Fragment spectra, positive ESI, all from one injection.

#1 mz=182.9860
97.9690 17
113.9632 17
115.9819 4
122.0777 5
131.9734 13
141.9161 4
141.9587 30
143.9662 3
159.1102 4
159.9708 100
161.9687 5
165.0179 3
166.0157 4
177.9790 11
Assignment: Reads as inorganic or metal-containing ion. Estimated probability 0.80. Elutes at 1.0 min.

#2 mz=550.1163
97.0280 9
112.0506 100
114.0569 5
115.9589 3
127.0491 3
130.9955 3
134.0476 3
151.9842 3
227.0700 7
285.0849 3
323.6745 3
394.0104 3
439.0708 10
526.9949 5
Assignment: Tentative composition C18H25N5O13P+. A better scan would help confirm this. Estimated probability 0.72. Elutes at 1.1 min.
Chance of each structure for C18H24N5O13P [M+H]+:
- 0.13 Nc1ccn(C2OC(CO)C(OP(=O)(O)OCC3OC(n4ccc(=O)[nH]c4=O)C(O)C3O)C2O)c(=O)n1
- 0.08 Nc1ccn(C2OC(CO)C(OP(=O)(O)C(O)C3OC(n4ccc(=O)[nH]c4=O)C(O)C3O)C2O)c(=O)n1
- 0.08 Nc1ccn(C2OC(CO)C(C(OP(=O)(O)O)C3OC(n4ccc(=O)[nH]c4=O)C(O)C3O)C2O)c(=O)n1
- 0.05 Nc1ccn(C2OC(CC3(CO)OC(n4ccc(=O)[nH]c4=O)C(O)C3OP(=O)(O)O)C(O)C2O)c(=O)n1
- 0.05 Nc1ccn(C2OC(COP(=O)(O)OC3C(O)C(CO)OC3n3ccc(=O)[nH]c3=O)C(O)C2O)c(=O)n1
- 0.61 none of these
Annotated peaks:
- 112.0506: C4H6N3O+
- 97.0280: C5H5O2+

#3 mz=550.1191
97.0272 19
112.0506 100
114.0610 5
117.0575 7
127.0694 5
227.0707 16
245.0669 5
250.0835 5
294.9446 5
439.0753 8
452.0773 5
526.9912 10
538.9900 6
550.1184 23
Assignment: Tentative composition C18H25N5O13P+. Estimated probability 0.58. Elutes at 1.1 min.
Chance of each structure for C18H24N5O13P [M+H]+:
- 0.22 Nc1ccn(C2OC(CO)C(OP(=O)(O)OCC3OC(n4ccc(=O)[nH]c4=O)C(O)C3O)C2O)c(=O)n1
- 0.13 Nc1ccn(C2OC(COP(=O)(O)OC3C(CO)OC(n4ccc(=O)[nH]c4=O)C3O)C(O)C2O)c(=O)n1
- 0.08 Nc1ccn(C2OC(CO)C(OP(=O)(O)C(O)C3OC(n4ccc(=O)[nH]c4=O)C(O)C3O)C2O)c(=O)n1
- 0.06 Nc1ccn(C2OC(CO)C(C(OP(=O)(O)O)C3OC(n4ccc(=O)[nH]c4=O)C(O)C3O)C2O)c(=O)n1
- 0.04 Nc1ccn(C2OC(COP(=O)(O)OC3C(O)C(CO)OC3n3ccc(=O)[nH]c3=O)C(O)C2O)c(=O)n1
- 0.47 none of these
Annotated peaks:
- 550.1184: precursor
- 294.9446: C2H4N2O13P+
- 227.0707: C14H11O3+
- 112.0506: C4H6N3O+
- 97.0272: C3H3N3O+•

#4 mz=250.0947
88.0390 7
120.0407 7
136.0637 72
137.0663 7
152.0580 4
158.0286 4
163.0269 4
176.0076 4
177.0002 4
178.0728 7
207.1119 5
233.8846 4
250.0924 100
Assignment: Ion C10H12N5O3+, likely [M+H]+ of C10H11N5O3; structure open. A better scan would help confirm this. Estimated probability 0.71. Elutes at 1.1 min.
Chance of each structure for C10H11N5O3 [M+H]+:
- 0.08 Nc1ncnc2c1ncn2C1OC(CO)C=C1O
- 0.05 Nc1ncnc2c1ncn2C1C=C(O)C(CO)O1 (in silico)
- 0.03 Nc1ncnc2c1ncn2C1OC(CO)C2OC21
- 0.84 none of these
Annotated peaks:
- 250.0924: precursor
- 178.0728: C7H8N5O+ loss of C3H4O2
- 136.0637: C7H8N2O+•
- 88.0390: C3H6NO2+ loss of C7H6N4O

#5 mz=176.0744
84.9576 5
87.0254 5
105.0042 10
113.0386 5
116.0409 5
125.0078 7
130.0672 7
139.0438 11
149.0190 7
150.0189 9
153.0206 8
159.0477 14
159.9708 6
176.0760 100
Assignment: Losses from the precursor: NH3 to 159.0477. Elutes at 1.1 min.

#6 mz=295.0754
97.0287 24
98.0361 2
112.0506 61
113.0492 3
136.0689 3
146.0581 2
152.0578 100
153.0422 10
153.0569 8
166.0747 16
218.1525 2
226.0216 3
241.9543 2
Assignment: Low-mass fragments fit 112.0506 C4H6N3O+, 97.0287 C5H5O2+. Elutes at 1.1 min.

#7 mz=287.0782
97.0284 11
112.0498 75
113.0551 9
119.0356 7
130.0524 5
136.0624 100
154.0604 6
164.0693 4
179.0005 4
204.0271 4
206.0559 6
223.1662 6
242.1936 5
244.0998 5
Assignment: Low-mass fragments fit 119.0356 C5H3N4+, 97.0284 C5H5O2+. Elutes at 1.1 min.

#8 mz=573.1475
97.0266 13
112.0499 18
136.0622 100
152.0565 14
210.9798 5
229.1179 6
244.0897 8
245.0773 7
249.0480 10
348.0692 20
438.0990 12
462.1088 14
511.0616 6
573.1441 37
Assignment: Tentative composition C19H26N8O11P+. Estimated probability 0.68. Elutes at 1.1 min.
Chance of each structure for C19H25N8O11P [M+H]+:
- 0.19 Nc1ccn(C2OC(COP(=O)(O)OC3C(O)C(CO)OC3n3cnc4c(N)ncnc43)C(O)C2O)c(=O)n1
- 0.17 CpA, Nc1ccn(C2OC(CO)C(OP(=O)(O)OCC3OC(n4cnc5c(N)ncnc54)C(O)C3O)C2O)c(=O)n1
- 0.14 Nc1ccn(C2OC(COP(=O)(O)OC3C(CO)OC(n4cnc5c(N)ncnc54)C3O)C(O)C2O)c(=O)n1
- 0.04 Nc1ccn(C2OC(CO)C(O)C2OP(=O)(O)OCC2OC(n3cnc4c(N)ncnc43)C(O)C2O)c(=O)n1
- 0.04 Nc1ccn(C2OC(COP(=O)(O)OC3C(O)C(CO)OC3n3cnc4ncnc(N)c43)C(O)C2O)c(=O)n1
- 0.42 none of these
Annotated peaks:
- 573.1441: precursor
- 245.0773: C9H13N2O6+
- 136.0622: C5H6N5+
- 112.0499: C4H6N3O+

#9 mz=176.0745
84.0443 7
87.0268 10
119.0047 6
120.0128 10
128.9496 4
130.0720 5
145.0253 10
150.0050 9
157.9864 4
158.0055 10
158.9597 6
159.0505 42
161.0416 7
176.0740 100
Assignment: Tentative composition C7H14NO2S+. Elutes at 1.1 min.

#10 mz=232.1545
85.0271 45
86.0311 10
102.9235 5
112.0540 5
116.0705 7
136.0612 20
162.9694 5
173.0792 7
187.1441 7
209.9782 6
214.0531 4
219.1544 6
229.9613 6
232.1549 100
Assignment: Ion formula C11H22NO4+; adduct and structure open. Elutes at 1.1 min.

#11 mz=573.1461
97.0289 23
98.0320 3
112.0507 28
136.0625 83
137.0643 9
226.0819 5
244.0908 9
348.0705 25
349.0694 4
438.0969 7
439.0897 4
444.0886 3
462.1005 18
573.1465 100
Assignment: Tentatively Nc1ccn(C2OC(CO)C(O)C2OP(=O)(O)OCC2OC(n3cnc4c(N)ncnc43)C(O)C2O)c(=O)n1 or a related isomer (C19H25N8O11P, [M+H]+). Likely class: Pyrimidine nucleotides. Estimated probability 0.52. Elutes at 1.2 min.
Chance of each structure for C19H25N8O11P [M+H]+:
- 0.30 Nc1ccn(C2OC(COP(=O)(O)OC3C(CO)OC(n4cnc5c(N)ncnc54)C3O)C(O)C2O)c(=O)n1
- 0.14 Nc1ccn(C2OC(CO)C(O)C2OP(=O)(O)OCC2OC(n3cnc4c(N)ncnc43)C(O)C2O)c(=O)n1
- 0.12 CpA, Nc1ccn(C2OC(CO)C(OP(=O)(O)OCC3OC(n4cnc5c(N)ncnc54)C(O)C3O)C2O)c(=O)n1
- 0.07 Nc1ccn(C2OC(COP(=O)(O)OC3C(O)C(CO)OC3n3cnc4c(N)ncnc43)C(O)C2O)c(=O)n1
- 0.37 none of these
Annotated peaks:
- 573.1465: precursor
- 444.0886: C10H19N7O11P+ loss of C9H7N
- 136.0625: C5H6N5+
- 112.0507: C4H6N3O+
- 97.0289: C5H5O2+

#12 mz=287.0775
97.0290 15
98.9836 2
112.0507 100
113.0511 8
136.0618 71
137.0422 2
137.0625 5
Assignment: Low-mass fragments fit 136.0618 C5H6N5+, 112.0507 C4H6N3O+, 97.0290 C5H5O2+. Elutes at 1.2 min.

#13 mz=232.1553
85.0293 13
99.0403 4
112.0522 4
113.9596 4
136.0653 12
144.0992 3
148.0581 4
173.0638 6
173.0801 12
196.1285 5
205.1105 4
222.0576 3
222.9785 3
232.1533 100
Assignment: Tentative composition C11H22NO4+. Elutes at 1.2 min.

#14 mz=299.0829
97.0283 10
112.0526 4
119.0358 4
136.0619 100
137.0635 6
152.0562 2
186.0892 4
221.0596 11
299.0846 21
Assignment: Low-mass fragments fit 97.0283 C5H5O2+. Elutes at 1.2 min.

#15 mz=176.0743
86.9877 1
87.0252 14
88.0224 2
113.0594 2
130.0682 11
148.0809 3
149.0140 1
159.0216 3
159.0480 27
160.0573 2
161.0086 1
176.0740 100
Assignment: Ion C7H14NO2S+, likely [M+H]+ of C7H13NO2S; structure open. A better scan would help confirm this. Estimated probability 0.86. Elutes at 1.2 min.
Annotated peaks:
- 176.0740: precursor
- 159.0480: C7H11O2S+ loss of NH3
- 130.0682: C6H12NS+ loss of CH2O2
- 113.0594: C6H9O2+ loss of CH5NS
- 88.0224: C3H6NS+ loss of C4H8O2

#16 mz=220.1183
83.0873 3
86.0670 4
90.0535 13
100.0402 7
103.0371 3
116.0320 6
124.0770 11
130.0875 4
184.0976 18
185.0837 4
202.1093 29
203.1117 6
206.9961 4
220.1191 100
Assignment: Ion formula C9H18NO5+; adduct and structure open. A better scan would help confirm this. Elutes at 1.2 min.

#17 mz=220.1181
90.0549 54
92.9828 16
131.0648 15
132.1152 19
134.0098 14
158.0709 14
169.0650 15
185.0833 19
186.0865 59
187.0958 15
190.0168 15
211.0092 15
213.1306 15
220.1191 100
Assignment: Ion C9H18NO5+, likely [M+H]+ of C9H17NO5; structure open. Elutes at 1.2 min.

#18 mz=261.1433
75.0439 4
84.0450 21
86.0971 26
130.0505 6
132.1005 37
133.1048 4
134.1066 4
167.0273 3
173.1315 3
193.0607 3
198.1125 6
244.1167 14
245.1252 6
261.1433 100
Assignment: Losses from the precursor: NH3 to 244.1167, C5H7NO3 to 132.1005. Low-mass fragments fit 130.0505 C5H8NO3+, 86.0971 C5H12N+, 84.0450 C4H6NO+, 75.0439 C3H7O2+. Elutes at 1.4 min.

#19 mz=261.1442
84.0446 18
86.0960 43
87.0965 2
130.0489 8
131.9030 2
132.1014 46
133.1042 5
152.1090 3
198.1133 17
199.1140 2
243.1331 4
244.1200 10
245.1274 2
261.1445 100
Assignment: Tentatively 2-[[(4S)-4-amino-4-carboxybutanoyl]amino]hexanoic acid, CCCCC(NC(=O)CCC(N)C(=O)O)C(=O)O or a related isomer (C11H20N2O5, [M+H]+). Likely class: Carboxylic acids and derivatives. Estimated probability 0.51. Elutes at 1.4 min.
Chance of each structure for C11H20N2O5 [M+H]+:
- 0.30 gamma-Glutamylleucine, CC(C)CC(NC(=O)CCC(N)C(=O)O)C(=O)O
- 0.15 gamma-Glu-Ile, CCC(C)C(NC(=O)CCC(N)C(=O)O)C(=O)O
- 0.08 2-[[(4S)-4-amino-4-carboxybutanoyl]amino]hexanoic acid, CCCCC(NC(=O)CCC(N)C(=O)O)C(=O)O
- 0.47 none of these
Annotated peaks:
- 261.1445: precursor
- 198.1133: C10H16NO3+ loss of CH5NO2
- 132.1014: C6H14NO2+ loss of C5H7NO3
- 86.0960: C5H12N+ loss of C6H9NO5
- 84.0446: C4H6NO+ loss of C7H15NO4

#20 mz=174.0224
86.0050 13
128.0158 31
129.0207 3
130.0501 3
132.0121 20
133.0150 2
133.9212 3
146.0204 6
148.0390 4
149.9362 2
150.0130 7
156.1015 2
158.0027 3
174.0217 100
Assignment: Ion formula C6H8NO3S+; adduct and structure open. A better scan would help confirm this. Estimated probability 0.92. Elutes at 1.4 min.
Chance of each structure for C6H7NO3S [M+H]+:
- 0.14 7-oxo-4-thia-1-azabicyclo[3.2.0]heptane-2-carboxylic acid, O=C(O)C1CSC2CC(=O)N21
- 0.13 CC(=O)C1=NC(C(=O)O)CS1 (in silico)
- 0.03 7-oxo-4-thia-1-azabicyclo[3.2.0]heptane-3-carboxylic acid, O=C(O)C1CN2C(=O)CC2S1
- 0.70 none of these
Annotated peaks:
- 174.0217: precursor
- 132.0121: C4H6NO2S+ loss of C2H2O
- 130.0501: C5H8NO3+ loss of CS
- 128.0158: C5H6NOS+ loss of CH2O2
- 86.0050: C3H4NS+ loss of C3H4O3

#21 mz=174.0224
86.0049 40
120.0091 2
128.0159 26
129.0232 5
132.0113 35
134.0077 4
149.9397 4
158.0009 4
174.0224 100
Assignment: Ion formula C6H8NO3S+; adduct and structure open. A better scan would help confirm this. Estimated probability 0.91. Elutes at 1.4 min.
Chance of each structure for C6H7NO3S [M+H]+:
- 0.14 7-oxo-4-thia-1-azabicyclo[3.2.0]heptane-2-carboxylic acid, O=C(O)C1CSC2CC(=O)N21
- 0.13 CC(=O)C1=NC(C(=O)O)CS1 (in silico)
- 0.03 7-oxo-4-thia-1-azabicyclo[3.2.0]heptane-3-carboxylic acid, O=C(O)C1CN2C(=O)CC2S1
- 0.70 none of these
Annotated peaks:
- 174.0224: precursor
- 132.0113: C4H6NO2S+ loss of C2H2O
- 128.0159: C5H6NOS+ loss of CH2O2

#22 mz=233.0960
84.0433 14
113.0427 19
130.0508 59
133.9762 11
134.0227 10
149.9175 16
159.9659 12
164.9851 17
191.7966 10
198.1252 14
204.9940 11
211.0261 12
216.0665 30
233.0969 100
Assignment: Tentative composition C9H17N2O3S+. A better scan would help confirm this. Elutes at 1.5 min.

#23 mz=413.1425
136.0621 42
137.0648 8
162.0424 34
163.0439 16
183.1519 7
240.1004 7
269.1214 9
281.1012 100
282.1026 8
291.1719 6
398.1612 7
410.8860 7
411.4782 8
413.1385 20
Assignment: Likely N6-Threonylcarbamoyladenosine, CC(O)C(NC(=O)Nc1ncnc2c1ncn2C1OC(CO)C(O)C1O)C(=O)O or a close isomer (C15H20N6O8, [M+H]+). Likely class: Purine nucleosides. Estimated probability 0.74. Elutes at 1.5 min.
Chance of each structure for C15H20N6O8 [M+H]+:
- 0.49 N6-Threonylcarbamoyladenosine, CC(O)C(NC(=O)Nc1ncnc2c1ncn2C1OC(CO)C(O)C1O)C(=O)O
- 0.07 CC(O)C(NC(=O)Nc1ncnc2c1ncn2C1(O)COC(CO)C1O)C(=O)O
- 0.06 CC(O)C(NC(=O)Nc1ncnc2c1ncn2C1(CO)OCC(O)C1O)C(=O)O
- 0.38 none of these
Annotated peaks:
- 413.1385: precursor
- 281.1012: C12H15N3O5+•
- 162.0424: C8H6N2O2+•
- 136.0621: C5H6N5+

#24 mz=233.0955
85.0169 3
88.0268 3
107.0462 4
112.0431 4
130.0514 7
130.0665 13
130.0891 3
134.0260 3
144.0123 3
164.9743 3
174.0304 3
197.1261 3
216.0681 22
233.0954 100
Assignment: Tentative composition C9H17N2O3S+. Elutes at 1.5 min.

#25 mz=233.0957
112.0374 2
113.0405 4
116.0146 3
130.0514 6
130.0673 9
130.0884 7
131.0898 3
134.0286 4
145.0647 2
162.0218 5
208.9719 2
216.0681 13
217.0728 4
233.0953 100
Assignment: Ion formula C9H17N2O3S+; adduct and structure open. Elutes at 1.5 min.

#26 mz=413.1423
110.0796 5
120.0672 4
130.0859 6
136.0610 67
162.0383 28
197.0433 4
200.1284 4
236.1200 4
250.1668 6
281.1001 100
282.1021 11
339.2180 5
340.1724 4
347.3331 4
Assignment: [M+H]+ of C15H20N6O8; best candidate, uncertain: N6-Threonylcarbamoyladenosine, CC(O)C(NC(=O)Nc1ncnc2c1ncn2C1OC(CO)C(O)C1O)C(=O)O. Likely class: Purine nucleosides. Estimated probability 0.62. Elutes at 1.5 min.
Chance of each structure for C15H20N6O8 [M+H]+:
- 0.62 N6-Threonylcarbamoyladenosine, CC(O)C(NC(=O)Nc1ncnc2c1ncn2C1OC(CO)C(O)C1O)C(=O)O
- 0.38 none of these
Annotated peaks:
- 281.1001: C10H13N6O4+ loss of C5H8O4
- 250.1668: C12H20N5O+ loss of C3HNO7
- 130.0859: C6H12NO2+

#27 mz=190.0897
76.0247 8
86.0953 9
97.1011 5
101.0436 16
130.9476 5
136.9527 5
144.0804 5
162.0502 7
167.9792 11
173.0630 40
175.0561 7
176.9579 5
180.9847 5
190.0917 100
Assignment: Losses from the precursor: NH3 to 173.0630. Low-mass fragments fit 97.1011 C7H13+. Elutes at 1.5 min.

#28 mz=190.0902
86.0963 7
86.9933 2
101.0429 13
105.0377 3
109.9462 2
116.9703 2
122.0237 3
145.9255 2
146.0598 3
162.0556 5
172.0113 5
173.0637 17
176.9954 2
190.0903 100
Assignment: Ion C8H16NO2S+, likely [M+H]+ of C8H15NO2S; structure open. Estimated probability 0.85. Elutes at 1.6 min.
Annotated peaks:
- 190.0903: precursor
- 173.0637: C8H13O2S+ loss of NH3
- 105.0377: C4H9OS+ loss of C4H7NO
- 101.0429: C5H9S+ loss of C3H7NO2
- 86.0963: C5H12N+ loss of C3H4O2S

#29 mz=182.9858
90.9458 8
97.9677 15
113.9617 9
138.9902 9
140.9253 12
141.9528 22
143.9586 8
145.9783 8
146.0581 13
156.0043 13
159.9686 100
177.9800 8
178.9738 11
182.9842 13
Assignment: Reads as inorganic or metal-containing ion. Estimated probability 0.65. Elutes at 1.6 min.

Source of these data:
Sample origin: Mus musculus
Mass spectrometer: maXis
Material: fetal intestine
Treatment: saline, Streptococcus
Project: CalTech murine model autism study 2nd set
